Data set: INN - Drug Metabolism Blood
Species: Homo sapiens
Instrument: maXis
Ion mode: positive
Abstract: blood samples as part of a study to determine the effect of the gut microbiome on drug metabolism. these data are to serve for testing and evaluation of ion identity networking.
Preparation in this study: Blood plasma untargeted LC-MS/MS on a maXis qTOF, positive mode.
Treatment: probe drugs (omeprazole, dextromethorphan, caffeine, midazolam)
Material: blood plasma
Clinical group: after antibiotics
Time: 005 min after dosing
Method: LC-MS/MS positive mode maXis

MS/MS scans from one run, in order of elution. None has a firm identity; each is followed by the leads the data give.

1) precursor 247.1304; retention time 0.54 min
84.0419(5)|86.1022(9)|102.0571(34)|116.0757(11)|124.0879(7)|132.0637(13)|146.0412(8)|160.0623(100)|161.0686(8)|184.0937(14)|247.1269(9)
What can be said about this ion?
Ion formula C10H19N2O5+; adduct and structure open. Class: Carboxylic acids and derivatives. This scan alone may not settle the call.
Annotated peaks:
m/z 132.0637 C5H10NO3+
m/z 247.1269 C10H19N2O5+ precursor

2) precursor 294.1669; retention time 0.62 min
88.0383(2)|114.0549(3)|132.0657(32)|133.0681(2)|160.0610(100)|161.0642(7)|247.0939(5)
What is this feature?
Candidate ion formulas, none certain: C16H24NO4+, score 0.17.

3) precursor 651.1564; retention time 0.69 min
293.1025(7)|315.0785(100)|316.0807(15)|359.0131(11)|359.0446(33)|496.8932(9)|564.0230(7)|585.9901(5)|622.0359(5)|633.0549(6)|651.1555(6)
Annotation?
Candidate ion formulas, none certain: C29H31O17+, score 0.50.

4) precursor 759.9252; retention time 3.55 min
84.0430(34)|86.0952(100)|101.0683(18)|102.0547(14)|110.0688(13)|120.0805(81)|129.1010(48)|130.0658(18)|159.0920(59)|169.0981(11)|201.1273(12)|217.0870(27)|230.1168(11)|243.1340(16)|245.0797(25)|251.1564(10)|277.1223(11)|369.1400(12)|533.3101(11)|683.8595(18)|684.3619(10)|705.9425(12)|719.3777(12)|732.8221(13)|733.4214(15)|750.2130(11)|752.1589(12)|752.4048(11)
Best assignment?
Fragments with one fitting formula: 102.0547 C4H8NO2+, 86.0952 C5H12N+.

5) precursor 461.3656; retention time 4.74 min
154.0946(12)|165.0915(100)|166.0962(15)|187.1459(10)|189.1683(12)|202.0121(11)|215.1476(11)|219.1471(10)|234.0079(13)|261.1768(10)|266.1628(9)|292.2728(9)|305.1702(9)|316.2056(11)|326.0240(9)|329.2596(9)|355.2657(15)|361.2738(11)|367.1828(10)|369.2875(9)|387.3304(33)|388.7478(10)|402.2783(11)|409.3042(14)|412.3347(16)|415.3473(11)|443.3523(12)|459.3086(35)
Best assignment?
Tentative composition C29H49O4+. This scan alone may not settle the call.

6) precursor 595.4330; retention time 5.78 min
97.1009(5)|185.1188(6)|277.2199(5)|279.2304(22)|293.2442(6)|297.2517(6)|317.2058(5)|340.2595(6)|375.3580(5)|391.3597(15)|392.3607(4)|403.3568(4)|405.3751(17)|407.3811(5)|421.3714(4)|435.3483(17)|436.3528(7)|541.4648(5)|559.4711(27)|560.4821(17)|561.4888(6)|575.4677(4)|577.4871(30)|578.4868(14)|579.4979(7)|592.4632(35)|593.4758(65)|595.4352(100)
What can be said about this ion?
Tentative composition C36H60NaO5+. Another ion of the same compound would help confirm this.

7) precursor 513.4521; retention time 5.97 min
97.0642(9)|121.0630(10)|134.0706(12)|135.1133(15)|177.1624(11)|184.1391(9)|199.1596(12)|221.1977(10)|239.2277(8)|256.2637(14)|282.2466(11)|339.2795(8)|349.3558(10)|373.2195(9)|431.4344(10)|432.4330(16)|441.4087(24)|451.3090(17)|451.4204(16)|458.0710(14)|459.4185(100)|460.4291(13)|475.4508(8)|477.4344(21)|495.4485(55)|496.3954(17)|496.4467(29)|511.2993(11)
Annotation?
Tentative composition C31H61O5+.
Annotated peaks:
m/z 97.0642 C6H9O+
m/z 121.0630 C8H9O+
m/z 177.1624 C13H21+
m/z 441.4087 C31H53O+ (H8O4 lost)
m/z 459.4185 C31H55O2+ (3 H2O lost)
m/z 477.4344 C31H57O3+ (2 H2O lost)
